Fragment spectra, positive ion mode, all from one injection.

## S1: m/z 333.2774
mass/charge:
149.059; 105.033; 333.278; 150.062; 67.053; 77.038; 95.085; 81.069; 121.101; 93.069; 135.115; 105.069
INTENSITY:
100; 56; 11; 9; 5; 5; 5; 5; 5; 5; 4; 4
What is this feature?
Candidate ion formulas, none certain: C22H37O2+ (score 0.83, explains 88%). Top candidate: [M+H]+ of C22H36O2. Assuming C22H37O2+: fragments: 149.059 C9H9O2+, 135.115 C10H15+, 121.101 C9H13+, 105.069 C8H9+, 105.033 C7H5O+, 95.085 C7H11+, 93.069 C7H9+, 81.069 C6H9+, 77.038 C6H5+, 67.053 C5H7+. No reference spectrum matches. It comes off at 629 s.

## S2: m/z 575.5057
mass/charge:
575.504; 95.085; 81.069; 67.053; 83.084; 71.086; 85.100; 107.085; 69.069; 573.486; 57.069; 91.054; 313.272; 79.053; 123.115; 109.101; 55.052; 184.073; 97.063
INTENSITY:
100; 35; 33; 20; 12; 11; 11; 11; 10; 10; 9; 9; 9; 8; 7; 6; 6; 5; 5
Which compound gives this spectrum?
Small ions: 109.101 C8H13+, 107.085 C8H11+, 95.085 C7H11+, 91.054 C7H7+, 85.100 C6H13+, 83.084 C6H11+, 81.069 C6H9+, 79.053 C6H7+, 71.086 C5H11+, 69.069 C5H9+, 67.053 C5H7+. No formula scored well. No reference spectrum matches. It comes off at 637 s.

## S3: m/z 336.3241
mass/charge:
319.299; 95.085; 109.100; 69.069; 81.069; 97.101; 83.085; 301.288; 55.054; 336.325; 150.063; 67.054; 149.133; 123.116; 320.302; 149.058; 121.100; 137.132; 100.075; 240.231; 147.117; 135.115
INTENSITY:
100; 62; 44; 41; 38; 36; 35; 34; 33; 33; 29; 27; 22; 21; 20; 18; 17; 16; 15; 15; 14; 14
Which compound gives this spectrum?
Tentatively the lipid FA 22:2 amide (C22H41NO, [M+H]+). Confidence 0.57. It comes off at 647 s.
Peak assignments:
55.054 = C4H7+
67.054 = C5H7+
69.069 = C5H9+
81.069 = C6H9+
83.085 = C6H11+
95.085 = C7H11+
97.101 = C7H13+
100.075 = C5H10NO+
109.100 = C8H13+
121.100 = C9H13+
123.116 = C9H15+
135.115 = C10H15+
137.132 = C10H17+ (C12H25NO lost)
147.117 = C11H15+ (C11H27NO lost)
240.231 = C15H30NO+ (C7H12 lost)
301.288 = C22H37+ (H2O + NH3 lost)
319.299 = C22H39O+ (NH3 lost)
336.325 = C22H42NO+ (precursor)

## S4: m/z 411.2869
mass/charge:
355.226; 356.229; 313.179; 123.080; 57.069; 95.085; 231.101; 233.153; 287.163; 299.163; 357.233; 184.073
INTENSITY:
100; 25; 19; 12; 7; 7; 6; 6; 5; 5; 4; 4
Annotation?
Best ion formula, uncertain: C27H39O3+. Confidence 0.70. It comes off at 648 s.
Peak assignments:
57.069 = C4H9+
95.085 = C7H11+
123.080 = C8H11O+
231.101 = C14H15O3+ (C13H24 lost)
233.153 = C15H21O2+ (C12H18O lost)
287.163 = C18H23O3+ (C9H16 lost)
299.163 = C19H23O3+ (C8H16 lost)
313.179 = C20H25O3+ (C7H14 lost)
355.226 = C23H31O3+ (C4H8 lost)

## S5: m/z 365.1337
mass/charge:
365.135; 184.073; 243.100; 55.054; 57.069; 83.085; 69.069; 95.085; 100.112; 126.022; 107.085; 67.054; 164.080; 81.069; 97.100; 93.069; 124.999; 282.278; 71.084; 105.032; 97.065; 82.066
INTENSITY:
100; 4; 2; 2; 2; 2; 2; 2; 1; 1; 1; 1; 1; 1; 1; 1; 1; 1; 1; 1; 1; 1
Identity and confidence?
Small ions: 107.085 C8H11+, 100.112 C6H14N+, 97.100 C7H13+, 97.065 C6H9O+, 95.085 C7H11+, 93.069 C7H9+, 83.085 C6H11+, 81.069 C6H9+, 71.084 C5H11+, 69.069 C5H9+, 67.054 C5H7+, 57.069 C4H9+, 55.054 C4H7+. No formula scored well. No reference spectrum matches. It comes off at 664 s.

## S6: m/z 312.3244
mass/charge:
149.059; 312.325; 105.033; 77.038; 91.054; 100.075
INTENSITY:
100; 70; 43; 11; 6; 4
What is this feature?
Best ion formula, uncertain: C20H42NO+. The call may need more than this one scan. It comes off at 677 s.

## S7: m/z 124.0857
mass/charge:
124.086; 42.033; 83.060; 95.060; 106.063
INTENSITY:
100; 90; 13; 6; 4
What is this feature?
Ion C6H10N3+, likely [M+H]+ of C6H9N3; structure open. Confidence 0.83. It comes off at 679 s.
Peak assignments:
42.033 = C2H4N+ (C4H6N2 lost)
83.060 = C4H7N2+ (C2H3N lost)
95.060 = C5H7N2+ (CH3N lost)
124.086 = C6H10N3+ (precursor)
Possible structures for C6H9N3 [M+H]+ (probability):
2,4,6-trimethyl-1,3,5-triazine, Cc1nc(C)nc(C)n1 (28%)
not listed (72%)

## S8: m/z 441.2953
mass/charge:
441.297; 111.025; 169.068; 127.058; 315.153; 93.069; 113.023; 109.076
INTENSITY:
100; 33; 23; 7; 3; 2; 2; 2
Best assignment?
Composition C26H42NaO4+; not identified further. This ion alone may not settle the call. It comes off at 685 s.

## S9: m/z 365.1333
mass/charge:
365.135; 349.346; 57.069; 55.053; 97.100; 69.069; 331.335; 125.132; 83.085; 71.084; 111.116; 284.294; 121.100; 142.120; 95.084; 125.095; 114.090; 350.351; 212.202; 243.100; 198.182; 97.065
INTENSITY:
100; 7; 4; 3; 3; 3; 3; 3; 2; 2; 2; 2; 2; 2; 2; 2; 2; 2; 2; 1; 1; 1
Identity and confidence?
Best ion formula, uncertain: C20H22NaO5+. Confidence 0.54. It comes off at 697 s.
Peak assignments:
55.053 = C4H7+
57.069 = C4H9+
69.069 = C5H9+
71.084 = C5H11+
83.085 = C6H11+
95.084 = C7H11+
97.065 = C6H9O+
97.100 = C7H13+
111.116 = C8H15+
121.100 = C9H13+
125.095 = C8H13O+
125.132 = C9H17+
243.100 = C15H15O3+ (C5H7NaO2 lost)
365.135 = C20H22NaO5+ (precursor)

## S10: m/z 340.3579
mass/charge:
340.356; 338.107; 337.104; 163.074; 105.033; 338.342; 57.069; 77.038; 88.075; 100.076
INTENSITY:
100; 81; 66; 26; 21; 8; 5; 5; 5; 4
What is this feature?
Best ion formula, uncertain: C22H46NO+. Some main peaks are unassigned, so the spectrum may be mixed. It comes off at 699 s.

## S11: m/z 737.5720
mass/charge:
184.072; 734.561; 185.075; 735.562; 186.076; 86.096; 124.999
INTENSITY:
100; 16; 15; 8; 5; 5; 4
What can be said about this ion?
Candidate ion formulas, none certain: C39H82N2O8P+ (score 0.12, explains 85%). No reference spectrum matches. It comes off at 749 s.

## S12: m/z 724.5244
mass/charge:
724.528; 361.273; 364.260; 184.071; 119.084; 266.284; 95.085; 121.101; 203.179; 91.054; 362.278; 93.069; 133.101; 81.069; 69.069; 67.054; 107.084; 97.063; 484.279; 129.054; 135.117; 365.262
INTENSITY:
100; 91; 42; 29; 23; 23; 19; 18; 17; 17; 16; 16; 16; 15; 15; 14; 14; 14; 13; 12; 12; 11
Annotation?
Small ions: 135.117 C10H15+, 133.101 C10H13+, 121.101 C9H13+, 119.084 C9H11+, 107.084 C8H11+, 95.085 C7H11+, 93.069 C7H9+, 91.054 C7H7+, 81.069 C6H9+, 69.069 C5H9+, 67.054 C5H7+. No formula scored well. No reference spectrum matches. It comes off at 774 s.

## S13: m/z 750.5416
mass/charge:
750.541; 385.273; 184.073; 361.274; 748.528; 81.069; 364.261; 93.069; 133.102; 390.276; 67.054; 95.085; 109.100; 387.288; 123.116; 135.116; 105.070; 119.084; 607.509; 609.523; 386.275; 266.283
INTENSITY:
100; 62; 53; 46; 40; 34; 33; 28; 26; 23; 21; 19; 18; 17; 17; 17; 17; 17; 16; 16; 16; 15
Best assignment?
Best ion formula, uncertain: C43H77NO7P+. Confidence 0.58. It comes off at 779 s.
Peak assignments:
67.054 = C5H7+
81.069 = C6H9+
93.069 = C7H9+
95.085 = C7H11+
105.070 = C8H9+
109.100 = C8H13+
119.084 = C9H11+
123.116 = C9H15+
135.116 = C10H15+
184.073 = C5H15NO4P+
266.283 = C18H36N+
385.273 = C25H37O3+
387.288 = C25H39O3+
607.509 = C41H67O3+ (C2H10NO4P lost)
609.523 = C41H69O3+ (C2H8NO4P lost)
750.541 = C43H77NO7P+ (precursor)

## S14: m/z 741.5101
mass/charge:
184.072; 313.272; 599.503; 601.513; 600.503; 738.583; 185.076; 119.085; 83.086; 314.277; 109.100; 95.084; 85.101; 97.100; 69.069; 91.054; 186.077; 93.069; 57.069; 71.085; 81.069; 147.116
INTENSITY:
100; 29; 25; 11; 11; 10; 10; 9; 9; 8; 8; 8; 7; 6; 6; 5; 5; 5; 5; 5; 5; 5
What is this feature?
Small ions: 147.116 C11H15+, 119.085 C9H11+, 109.100 C8H13+, 97.100 C7H13+, 93.069 C7H9+, 91.054 C7H7+, 85.101 C6H13+, 81.069 C6H9+, 71.085 C5H11+, 69.069 C5H9+, 57.069 C4H9+. No formula scored well. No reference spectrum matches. It comes off at 789 s.

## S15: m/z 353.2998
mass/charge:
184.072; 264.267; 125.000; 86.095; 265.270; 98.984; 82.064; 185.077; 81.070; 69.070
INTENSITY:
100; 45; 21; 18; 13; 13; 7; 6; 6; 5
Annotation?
Small ions: 86.095 C5H12N+, 82.064 C5H8N+, 81.070 C6H9+. No formula scored well. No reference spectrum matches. It comes off at 794 s.

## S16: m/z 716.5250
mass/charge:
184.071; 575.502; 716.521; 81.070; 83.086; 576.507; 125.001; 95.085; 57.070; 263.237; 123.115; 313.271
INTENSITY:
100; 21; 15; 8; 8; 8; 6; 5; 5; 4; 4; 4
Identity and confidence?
Small ions: 83.086 C6H11+, 81.070 C6H9+. No formula scored well. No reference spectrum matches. It comes off at 806 s.

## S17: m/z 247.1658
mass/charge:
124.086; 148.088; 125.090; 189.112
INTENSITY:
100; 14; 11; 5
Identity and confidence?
Best ion formula, uncertain: C12H19N6+. Confidence 0.74. It comes off at 833 s.
Peak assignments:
124.086 = C6H10N3+ (C6H9N3 lost)
189.112 = C10H13N4+ (C2H6N2 lost)

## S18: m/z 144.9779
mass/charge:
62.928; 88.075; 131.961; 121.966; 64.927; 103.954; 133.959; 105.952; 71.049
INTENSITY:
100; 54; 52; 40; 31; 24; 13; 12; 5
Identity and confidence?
Reads as inorganic or metal-containing ion. Confidence 0.80. It comes off at 840 s.

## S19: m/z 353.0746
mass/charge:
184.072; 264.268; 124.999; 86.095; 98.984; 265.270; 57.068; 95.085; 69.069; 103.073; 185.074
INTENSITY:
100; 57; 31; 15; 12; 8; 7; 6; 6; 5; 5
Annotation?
Small ions: 95.085 C7H11+, 86.095 C5H12N+, 69.069 C5H9+. No formula scored well. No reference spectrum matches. It comes off at 848 s.

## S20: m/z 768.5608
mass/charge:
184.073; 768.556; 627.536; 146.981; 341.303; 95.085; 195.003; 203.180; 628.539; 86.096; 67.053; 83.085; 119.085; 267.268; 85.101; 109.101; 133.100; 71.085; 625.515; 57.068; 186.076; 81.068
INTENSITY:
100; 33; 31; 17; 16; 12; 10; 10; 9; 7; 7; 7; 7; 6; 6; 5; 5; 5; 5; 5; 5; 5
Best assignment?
Small ions: 133.100 C10H13+, 119.085 C9H11+, 109.101 C8H13+, 95.085 C7H11+, 86.096 C5H12N+, 85.101 C6H13+, 83.085 C6H11+, 71.085 C5H11+, 67.053 C5H7+. No formula scored well. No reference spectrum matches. It comes off at 861 s.

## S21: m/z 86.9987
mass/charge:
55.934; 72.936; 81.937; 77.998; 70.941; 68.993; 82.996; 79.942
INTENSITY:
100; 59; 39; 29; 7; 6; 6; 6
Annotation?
Reads as inorganic or metal-containing ion. Confidence 0.65. It comes off at 921 s.

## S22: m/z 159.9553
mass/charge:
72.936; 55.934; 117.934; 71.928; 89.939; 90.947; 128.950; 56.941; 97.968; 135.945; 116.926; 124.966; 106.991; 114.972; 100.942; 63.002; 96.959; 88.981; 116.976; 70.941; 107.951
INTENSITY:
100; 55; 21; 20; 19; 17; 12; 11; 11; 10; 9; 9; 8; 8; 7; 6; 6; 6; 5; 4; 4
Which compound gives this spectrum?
Reads as inorganic or metal-containing ion. Confidence 0.80. It comes off at 930 s.

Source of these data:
Species: Mus musculus
Acquired on: impact II
Material: lung
Method: reversed-phase C18, positive mode, Impact II QTOF
Data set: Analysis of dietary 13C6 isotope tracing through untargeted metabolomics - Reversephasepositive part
Keywords: Kidney
